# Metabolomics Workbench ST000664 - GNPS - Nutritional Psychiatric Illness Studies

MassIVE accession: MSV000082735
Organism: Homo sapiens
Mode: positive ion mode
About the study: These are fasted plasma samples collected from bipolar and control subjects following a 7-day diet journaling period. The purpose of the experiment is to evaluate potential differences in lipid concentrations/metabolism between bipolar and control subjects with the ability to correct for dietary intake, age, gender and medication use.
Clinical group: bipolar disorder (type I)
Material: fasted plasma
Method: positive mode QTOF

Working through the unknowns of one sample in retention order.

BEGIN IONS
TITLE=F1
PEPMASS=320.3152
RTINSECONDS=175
85.099 43
89.061 429
98.977 46
107.071 999 C4H11O3+
126.105 42
303.291 870 C18H39O3+ (loss of NH3)
320.315 303 precursor
END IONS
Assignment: Tentatively 2-(2-tetradecoxyethoxy)ethanol, CCCCCCCCCCCCCCOCCOCCO or a related isomer (C18H38O3, [M+NH4]+).
Candidates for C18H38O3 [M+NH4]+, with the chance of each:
  62% 2-(2-tetradecoxyethoxy)ethanol, CCCCCCCCCCCCCCOCCOCCO
  38% not listed

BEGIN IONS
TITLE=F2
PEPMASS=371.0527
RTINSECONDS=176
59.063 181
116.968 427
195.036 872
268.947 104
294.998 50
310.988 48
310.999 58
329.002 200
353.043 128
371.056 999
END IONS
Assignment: Likely metal adduct ion.

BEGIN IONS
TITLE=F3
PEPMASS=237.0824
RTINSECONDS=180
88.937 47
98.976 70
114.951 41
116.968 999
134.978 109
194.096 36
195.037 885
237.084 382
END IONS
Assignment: Probably not a sample metabolite as such: calcium adduct ion, CaC8H21O3S+.

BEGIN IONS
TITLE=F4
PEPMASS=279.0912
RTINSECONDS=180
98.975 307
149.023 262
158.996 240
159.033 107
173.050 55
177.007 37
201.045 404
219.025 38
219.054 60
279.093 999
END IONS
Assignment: Triphenylphosphine oxide, O=P(c1ccccc1)(c1ccccc1)c1ccccc1 or a close isomer (C18H15OP, [M+H]+).

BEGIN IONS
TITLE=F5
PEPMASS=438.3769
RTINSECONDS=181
89.061 75
133.089 338
169.037 83
177.113 85
239.148 999 C10H23O6+
353.274 150
379.278 62
421.261 98
421.341 279
438.383 808 precursor
END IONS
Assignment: The ion is C23H52NO6+. Likely class: Organooxygen compounds. This scan alone may not settle the call.

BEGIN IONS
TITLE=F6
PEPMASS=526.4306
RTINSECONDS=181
89.058 123
133.086 124
177.110 92
184.072 88 C9H12O4+•
186.076 44 C8H12NO4+
198.086 51
283.175 55 C12H27O7+
327.199 476 C14H31O8+
509.420 92
526.429 999 precursor
END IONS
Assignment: Likely formula C27H56O8 ([M+NH4]+, ion C27H60NO8+). This scan alone may not settle the call.
Candidates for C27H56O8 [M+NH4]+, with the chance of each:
  7% CCCCCCCCCCCCCOCCOCCOCCOCCOCCOCCOCCO
  5% CCCCCCCCCCCC(C)OCCOCCOCCOCCOCCOCCOCCO (in silico)
  88% not listed

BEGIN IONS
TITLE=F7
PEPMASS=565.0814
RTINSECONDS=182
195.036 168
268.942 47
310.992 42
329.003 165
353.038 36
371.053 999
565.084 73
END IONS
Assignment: Ranked ion formulas (unconfirmed): C16H27N2O16P2+ (100% of fragment height).

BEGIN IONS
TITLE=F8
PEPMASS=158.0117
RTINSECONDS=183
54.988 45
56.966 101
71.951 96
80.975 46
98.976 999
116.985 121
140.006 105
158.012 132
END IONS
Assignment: Likely inorganic or metal-containing ion.

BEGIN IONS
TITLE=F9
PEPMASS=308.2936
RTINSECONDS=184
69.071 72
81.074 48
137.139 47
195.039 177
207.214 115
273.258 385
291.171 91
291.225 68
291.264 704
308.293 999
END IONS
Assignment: Tentative composition C20H38NO+. This scan alone may not settle the call.

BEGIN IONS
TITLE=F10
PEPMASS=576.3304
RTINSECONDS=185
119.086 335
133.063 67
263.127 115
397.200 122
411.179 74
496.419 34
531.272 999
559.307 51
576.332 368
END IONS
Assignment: Neutral losses: C2H7N to 531.272. Small ions: 119.086 C9H11+. Ranked ion formulas (unconfirmed): C27H50N3O8S+ (93% of fragment height).

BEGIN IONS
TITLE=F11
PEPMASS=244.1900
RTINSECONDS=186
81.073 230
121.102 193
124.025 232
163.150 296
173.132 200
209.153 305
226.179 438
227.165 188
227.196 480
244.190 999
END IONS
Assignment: The ion is C13H26NO3+.

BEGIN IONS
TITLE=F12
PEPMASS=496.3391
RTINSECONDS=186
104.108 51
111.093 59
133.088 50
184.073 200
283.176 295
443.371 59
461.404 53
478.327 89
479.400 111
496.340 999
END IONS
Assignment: The ion is C24H51NO7P+. This scan alone may not settle the call.

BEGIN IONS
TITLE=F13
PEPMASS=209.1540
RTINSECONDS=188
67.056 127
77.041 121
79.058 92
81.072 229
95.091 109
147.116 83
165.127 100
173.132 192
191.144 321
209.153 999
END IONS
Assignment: The ion is C13H21O2+. This scan alone may not settle the call.

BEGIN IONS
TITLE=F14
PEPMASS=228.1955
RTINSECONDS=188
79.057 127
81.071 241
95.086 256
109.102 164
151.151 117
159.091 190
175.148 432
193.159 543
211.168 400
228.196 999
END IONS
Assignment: The ion is C13H26NO2+.

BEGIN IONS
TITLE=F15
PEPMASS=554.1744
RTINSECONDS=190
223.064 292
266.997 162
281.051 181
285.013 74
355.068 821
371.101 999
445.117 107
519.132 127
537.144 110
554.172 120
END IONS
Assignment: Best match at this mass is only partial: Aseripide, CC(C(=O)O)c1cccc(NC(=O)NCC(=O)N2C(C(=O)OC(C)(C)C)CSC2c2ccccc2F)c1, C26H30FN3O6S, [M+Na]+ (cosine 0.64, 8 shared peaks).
